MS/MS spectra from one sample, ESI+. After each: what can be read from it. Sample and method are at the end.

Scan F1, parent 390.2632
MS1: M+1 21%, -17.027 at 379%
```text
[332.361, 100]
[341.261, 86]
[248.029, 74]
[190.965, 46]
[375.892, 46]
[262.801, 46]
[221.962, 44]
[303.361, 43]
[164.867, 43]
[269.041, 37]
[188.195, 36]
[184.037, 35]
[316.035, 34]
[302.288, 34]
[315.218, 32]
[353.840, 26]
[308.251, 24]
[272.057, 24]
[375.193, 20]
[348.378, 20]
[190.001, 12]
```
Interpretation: Best ion formula, uncertain: C23H36NO4+. Another ion of the same compound would help confirm this. Some main peaks are unassigned, so the spectrum may be mixed. tR 5018 s. CE 35.

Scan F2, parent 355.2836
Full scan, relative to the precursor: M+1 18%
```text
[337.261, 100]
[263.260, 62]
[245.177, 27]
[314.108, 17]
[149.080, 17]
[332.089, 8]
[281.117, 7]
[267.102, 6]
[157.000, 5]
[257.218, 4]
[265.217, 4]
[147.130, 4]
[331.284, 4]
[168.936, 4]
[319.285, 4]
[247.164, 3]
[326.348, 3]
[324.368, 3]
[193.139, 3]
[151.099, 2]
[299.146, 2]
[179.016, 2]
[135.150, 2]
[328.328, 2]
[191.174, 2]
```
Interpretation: Best ion formula, uncertain: C21H39O4+. Another ion of the same compound would help confirm this. Some main peaks are unassigned, so the spectrum may be mixed. tR 5173 s. CE 35.

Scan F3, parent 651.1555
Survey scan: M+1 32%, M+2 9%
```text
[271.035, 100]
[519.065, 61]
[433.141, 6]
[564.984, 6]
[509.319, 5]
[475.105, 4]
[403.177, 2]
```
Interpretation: Ranked ion formulas (unconfirmed): C33H33O10P2+, score 0.34. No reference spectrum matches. tR 5058 s. CE 35.

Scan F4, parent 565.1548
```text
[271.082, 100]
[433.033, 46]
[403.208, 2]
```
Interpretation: Best ion formula, uncertain: C26H29O14+. Estimated probability 0.89. tR 5092 s. CE 35.
Fragment ions: 271.082 C12H15O7+
Possible structures for C26H28O14 [M+H]+ (probability): CC(=O)OCC1OC(OC2=CC(=O)c3c(O)c(C)c(C)c(O)c3C2=O)C(OC(C)=O)C(OC(C)=O)C1OC(C)=O (0.18) | CCOC(=O)c1cc2c(OC3OC(COC(C)=O)C(OC(C)=O)C(OC(C)=O)C3OC(C)=O)ccc(C=O)c2o1 (0.04) | COC(=O)c1c(OC2OC(COC(C)=O)C(OC(C)=O)C(OC(C)=O)C2OC(C)=O)ccc2c(C)cc(=O)oc12 (0.04) | other (0.74)

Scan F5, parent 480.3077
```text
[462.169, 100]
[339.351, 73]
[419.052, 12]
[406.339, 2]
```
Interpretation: Best ion formula, uncertain: C23H47NO7P+. A better scan would help confirm this. Some main peaks are unassigned, so the spectrum may be mixed. The spectrum may be mixed. tR 5130 s. CE 35.

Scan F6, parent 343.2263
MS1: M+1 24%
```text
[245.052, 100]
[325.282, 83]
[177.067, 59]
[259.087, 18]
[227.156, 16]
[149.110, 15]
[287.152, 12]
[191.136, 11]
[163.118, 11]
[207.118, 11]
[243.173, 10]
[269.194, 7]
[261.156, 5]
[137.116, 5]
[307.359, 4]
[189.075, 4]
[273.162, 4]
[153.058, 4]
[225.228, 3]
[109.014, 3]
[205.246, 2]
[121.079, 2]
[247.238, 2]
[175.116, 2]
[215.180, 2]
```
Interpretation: Best ion formula, uncertain: C22H31O3+. A better scan would help confirm this. Some main peaks are unassigned, so the spectrum may be mixed. tR 5067 s. CE 35.

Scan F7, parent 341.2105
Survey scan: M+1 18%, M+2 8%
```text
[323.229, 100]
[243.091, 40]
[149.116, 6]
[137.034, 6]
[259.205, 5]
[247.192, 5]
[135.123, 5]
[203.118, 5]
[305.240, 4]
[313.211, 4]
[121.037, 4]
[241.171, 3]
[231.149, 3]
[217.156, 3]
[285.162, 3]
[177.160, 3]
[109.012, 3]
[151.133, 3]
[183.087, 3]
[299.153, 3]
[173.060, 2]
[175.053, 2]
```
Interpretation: Best ion formula, uncertain: C22H29O3+. A better scan would help confirm this. Some main peaks are unassigned, so the spectrum may be mixed. tR 5078 s. CE 35.

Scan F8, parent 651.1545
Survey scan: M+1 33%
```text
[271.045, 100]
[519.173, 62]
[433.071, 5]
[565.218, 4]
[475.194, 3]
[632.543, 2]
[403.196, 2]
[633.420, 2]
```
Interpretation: Ranked ion formulas (unconfirmed): C23H32N4O16P+, score 0.12. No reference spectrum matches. tR 5092 s. CE 35.

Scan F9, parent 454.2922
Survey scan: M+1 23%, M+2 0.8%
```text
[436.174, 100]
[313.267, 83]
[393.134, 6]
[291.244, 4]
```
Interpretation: Best ion formula, uncertain: C21H45NO7P+. Some main peaks are unassigned, so the spectrum may be mixed. tR 5030 s. CE 35.

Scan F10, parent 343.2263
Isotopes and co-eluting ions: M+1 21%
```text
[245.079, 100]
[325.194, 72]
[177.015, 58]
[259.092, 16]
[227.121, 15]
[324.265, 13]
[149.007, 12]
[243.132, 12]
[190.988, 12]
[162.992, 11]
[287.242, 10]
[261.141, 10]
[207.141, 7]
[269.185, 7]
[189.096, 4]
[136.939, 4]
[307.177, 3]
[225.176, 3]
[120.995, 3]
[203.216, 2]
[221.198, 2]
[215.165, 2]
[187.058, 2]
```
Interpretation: Best ion formula, uncertain: C22H31O3+. A better scan would help confirm this. Some main peaks are unassigned, so the spectrum may be mixed. tR 5098 s. CE 35.

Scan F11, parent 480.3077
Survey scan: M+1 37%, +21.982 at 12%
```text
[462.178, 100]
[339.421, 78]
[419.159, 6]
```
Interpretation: Best ion formula, uncertain: C23H47NO7P+. A better scan would help confirm this. Some main peaks are unassigned, so the spectrum may be mixed. tR 5163 s. CE 35.

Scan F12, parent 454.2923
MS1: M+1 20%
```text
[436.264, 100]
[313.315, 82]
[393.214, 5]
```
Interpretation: Best ion formula, uncertain: C21H45NO7P+. Some main peaks are unassigned, so the spectrum may be mixed. tR 4999 s. CE 35.

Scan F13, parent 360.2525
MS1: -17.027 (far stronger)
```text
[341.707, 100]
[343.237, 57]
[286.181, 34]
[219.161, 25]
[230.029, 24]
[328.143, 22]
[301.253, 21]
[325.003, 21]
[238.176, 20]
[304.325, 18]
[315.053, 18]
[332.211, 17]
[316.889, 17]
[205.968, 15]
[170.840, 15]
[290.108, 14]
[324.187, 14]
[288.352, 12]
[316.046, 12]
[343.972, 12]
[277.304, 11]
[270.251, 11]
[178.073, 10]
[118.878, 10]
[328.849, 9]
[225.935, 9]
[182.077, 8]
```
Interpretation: Best ion formula, uncertain: C22H34NO3+. Some main peaks are unassigned, so the spectrum may be mixed. tR 5086 s. CE 35.

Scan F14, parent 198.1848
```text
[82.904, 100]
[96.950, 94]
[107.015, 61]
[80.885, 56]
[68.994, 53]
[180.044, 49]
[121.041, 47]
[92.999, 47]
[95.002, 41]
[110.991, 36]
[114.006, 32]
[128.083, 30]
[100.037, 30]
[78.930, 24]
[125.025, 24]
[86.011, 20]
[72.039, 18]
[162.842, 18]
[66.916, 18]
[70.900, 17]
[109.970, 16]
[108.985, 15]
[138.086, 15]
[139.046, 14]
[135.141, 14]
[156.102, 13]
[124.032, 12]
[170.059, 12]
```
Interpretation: Best ion formula, uncertain: C12H24NO+. Some main peaks are unassigned, so the spectrum may be mixed. tR 5151 s. CE 35.

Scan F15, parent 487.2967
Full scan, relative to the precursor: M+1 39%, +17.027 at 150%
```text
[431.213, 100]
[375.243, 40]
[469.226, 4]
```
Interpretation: Best ion formula, uncertain: C29H44O4P+. A better scan would help confirm this. Some main peaks are unassigned, so the spectrum may be mixed. tR 5072 s. CE 35.

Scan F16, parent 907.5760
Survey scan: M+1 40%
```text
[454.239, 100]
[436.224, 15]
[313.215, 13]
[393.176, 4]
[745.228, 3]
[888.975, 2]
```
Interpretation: A weak lead: LPE 16:0, C21H44NO7P, [2M+H]+. Another ion of the same compound would help confirm this. Estimated probability 0.60. tR 5009 s. CE 35.
Fragment ions: 454.239 C30H32NO3+

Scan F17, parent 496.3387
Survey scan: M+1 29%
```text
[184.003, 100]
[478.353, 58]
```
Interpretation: Best ion formula, uncertain: C24H51NO7P+. A better scan would help confirm this. tR 5085 s. CE 35.

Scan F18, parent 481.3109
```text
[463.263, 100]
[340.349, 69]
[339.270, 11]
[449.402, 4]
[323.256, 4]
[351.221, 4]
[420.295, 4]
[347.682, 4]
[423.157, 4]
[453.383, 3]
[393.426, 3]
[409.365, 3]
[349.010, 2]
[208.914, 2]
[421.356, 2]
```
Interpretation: Best ion formula, uncertain: C23H47NO7P+. The selected precursor is its M+1 isotope peak. The spectrum may be mixed. tR 5137 s. CE 35.

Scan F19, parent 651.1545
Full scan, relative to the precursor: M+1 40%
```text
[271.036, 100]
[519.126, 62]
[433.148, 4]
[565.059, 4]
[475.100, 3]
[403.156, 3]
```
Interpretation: Ranked ion formulas (unconfirmed): C23H32N4O16P+, score 0.08. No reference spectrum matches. tR 5133 s. CE 35.

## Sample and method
Listed for the study as a whole: Petroselinum crispum, blank sample
MS platform: LTQ-FT (Thermo Fisher Scientific)
This injection: treatment: greenhouse grown; organism: Petroselinum crispum; cultivar: Paramount; tissue: shoot
Dataset: LC-MS analysis of parsley
Accession: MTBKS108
